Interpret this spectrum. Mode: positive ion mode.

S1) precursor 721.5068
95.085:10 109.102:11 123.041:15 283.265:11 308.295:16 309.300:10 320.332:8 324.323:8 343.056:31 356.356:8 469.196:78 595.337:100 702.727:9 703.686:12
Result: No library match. No confident formula. Fragments with one fitting formula: 109.102 C8H13+, 95.085 C7H11+. tR 1570 s.

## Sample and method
MS platform: LTQ Velos ETD
Run type: blank
Method: LC-MS/MS lipidomics, positive mode
Dataset: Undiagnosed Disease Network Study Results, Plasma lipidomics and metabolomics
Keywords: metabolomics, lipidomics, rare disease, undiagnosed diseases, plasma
